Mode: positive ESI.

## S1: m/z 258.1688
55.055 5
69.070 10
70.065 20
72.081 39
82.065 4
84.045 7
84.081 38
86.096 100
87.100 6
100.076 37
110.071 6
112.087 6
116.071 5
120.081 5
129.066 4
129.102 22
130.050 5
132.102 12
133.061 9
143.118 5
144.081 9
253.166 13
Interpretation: Candidate ion formulas, none certain: C13H24NO4+ 0.11. Fragments with one fitting formula: 132.102 C6H14NO2+, 130.050 C5H8NO3+, 116.071 C5H10NO2+, 112.087 C5H10N3+, 110.071 C5H8N3+, 100.076 C5H10NO+, 86.096 C5H12N+, 84.081 C5H10N+, 84.045 C4H6NO+, 72.081 C4H10N+, 70.065 C4H8N+, 69.070 C5H9+, 55.055 C4H7+. RT = 69 s

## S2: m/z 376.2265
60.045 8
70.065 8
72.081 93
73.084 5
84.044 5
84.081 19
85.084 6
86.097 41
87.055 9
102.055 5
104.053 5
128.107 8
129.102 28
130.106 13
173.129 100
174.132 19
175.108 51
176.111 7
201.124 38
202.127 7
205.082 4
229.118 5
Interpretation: Candidate ion formulas, none certain: C17H34N3O4S+ 0.41. Fragments with one fitting formula: 173.129 C8H17N2O2+, 129.102 C6H13N2O+, 128.107 C7H14NO+, 102.055 C4H8NO2+, 87.055 C3H7N2O+, 86.097 C5H12N+, 84.081 C5H10N+, 72.081 C4H10N+, 70.065 C4H8N+, 60.045 C2H6NO+. RT = 82 s

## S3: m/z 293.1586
60.045 12 C2H6NO+
70.065 52 C4H8N+
72.081 20 C4H10N+
84.045 17 C4H6NO+
84.081 24 C5H10N+
86.097 87 C5H12N+
101.017 7
101.071 16 C4H9N2O+
110.071 9 C5H8N3+
115.050 5 C4H7N2O2+
120.081 100 C8H10N+
129.103 17 C6H13N2O+
130.065 5 C9H8N+
136.076 30 C8H10NO+
166.086 49 C9H12NO2+
177.103 9 C10H13N2O+
188.071 46
189.074 23 C7H10N4NaO+
205.097 20 C11H13N2O2+ loss of CH9N2NaO
206.101 9
223.108 10 C11H15N2O3+ loss of CH7N2Na
293.159 89 precursor
Interpretation: [M+Na]+ of C12H22N4O3; a weak lead is CC(C)CC1NC(=O)C(CCCNC(N)=O)NC1=O or something close to it. Another ion of the same compound would help confirm this. Estimated probability 0.50. RT = 98 s

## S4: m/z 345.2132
56.050 6 C3H6N+
70.065 35 C4H8N+
72.081 80 C4H10N+
84.081 28 C5H10N+
86.097 100 C5H12N+
87.100 6
110.071 9 C5H8N3+
120.081 15 C8H10N+
129.102 32 C6H13N2O+
132.102 18 C6H14NO2+
143.118 33 C7H15N2O+
145.097 6 C6H13N2O2+
169.097 9 C8H13N2O2+
175.108 13 C7H15N2O3+
186.124 7 C8H16N3O2+
187.108 29 C8H15N2O3+
188.071 12 C11H10NO2+
201.124 8 C9H17N2O3+
205.098 8
214.119 6 C9H16N3O3+
215.103 9 C9H15N2O4+
247.129 6 C10H19N2O5+ loss of C5H10N2
Interpretation: Likely formula C15H28N4O5 ([M+H]+, ion C15H29N4O5+). Estimated probability 0.92. RT = 138 s.
Candidates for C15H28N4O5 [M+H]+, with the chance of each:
  Val-Asn-Ile, CCC(C)C(NC(=O)C(CC(N)=O)NC(=O)C(N)C(C)C)C(=O)O (15%)
  none of these (85%)

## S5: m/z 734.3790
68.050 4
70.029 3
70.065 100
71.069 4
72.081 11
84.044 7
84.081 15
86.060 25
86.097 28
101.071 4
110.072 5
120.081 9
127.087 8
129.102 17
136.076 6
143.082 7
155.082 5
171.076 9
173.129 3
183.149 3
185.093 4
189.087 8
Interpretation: Fragments with one fitting formula: 171.076 C7H11N2O3+, 155.082 C7H11N2O2+, 143.082 C6H11N2O2+, 136.076 C8H10NO+, 129.102 C6H13N2O+, 127.087 C6H11N2O+, 120.081 C8H10N+, 86.097 C5H12N+, 86.060 C4H8NO+, 84.081 C5H10N+, 84.044 C4H6NO+, 72.081 C4H10N+, 70.065 C4H8N+. RT = 151 s

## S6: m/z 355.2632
67.055 8 C5H7+
81.070 9 C6H9+
90.977 27
95.086 9 C7H11+
107.086 10 C8H11+
109.101 10 C8H13+
145.101 65 C11H13+
146.105 8
147.117 10 C11H15+
149.133 25 C11H17+
159.117 9 C12H15+
161.133 7 C12H17+
199.149 15 C15H19+
201.164 8 C15H21+
213.164 9 C16H21+
215.180 7 C16H23+
220.935 21
245.154 9 C16H21O2+
309.258 100 C23H33+ loss of CH2O2
310.261 34
337.253 16 C24H33O+ loss of H2O
355.263 76 precursor
Interpretation: [M+H-2H2O]+ of C24H38O4; best candidate, uncertain: 12-Ketolithocholic acid, CC(CCC(=O)O)C1CCC2C3CCC4CC(O)CCC4(C)C3CC(=O)C12C. Likely class: Steroids and steroid derivatives. Estimated probability 0.70. RT = 279 s.
Candidates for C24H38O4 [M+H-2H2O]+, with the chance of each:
  12-Ketolithocholic acid, CC(CCC(=O)O)C1CCC2C3CCC4CC(O)CCC4(C)C3CC(=O)C12C (70%)
  none of these (30%)

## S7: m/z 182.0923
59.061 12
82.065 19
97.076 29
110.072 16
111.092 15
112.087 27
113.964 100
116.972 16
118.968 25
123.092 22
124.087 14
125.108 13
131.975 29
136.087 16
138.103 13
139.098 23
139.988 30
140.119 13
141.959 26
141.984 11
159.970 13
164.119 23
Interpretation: Ion formula probably C8H12N3O2+. This spectrum alone may not be enough to confirm it. Much of the strong signal is not assigned to this ion. RT = 468 s

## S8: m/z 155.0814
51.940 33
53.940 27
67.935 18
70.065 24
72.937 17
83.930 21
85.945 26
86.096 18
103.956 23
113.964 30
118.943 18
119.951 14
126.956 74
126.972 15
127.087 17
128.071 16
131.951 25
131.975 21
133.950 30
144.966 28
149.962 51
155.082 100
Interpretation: Likely formula C7H10N2O2 ([M+H]+, ion C7H11N2O2+). Much of the strong signal is not assigned to this ion. RT = 553 s

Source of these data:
Organism: Collinsella aerofaciens
Mass spectrometer: Q Exactive
Preparation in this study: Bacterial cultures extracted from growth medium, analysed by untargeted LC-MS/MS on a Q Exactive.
Strain: G000169035 | Collinsella aerofaciens ATCC 25986
Treatment: bile acids added
Time: 72 h
Material: bacterial culture
Data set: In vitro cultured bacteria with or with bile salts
Tags: Bile acids, Mono-culture
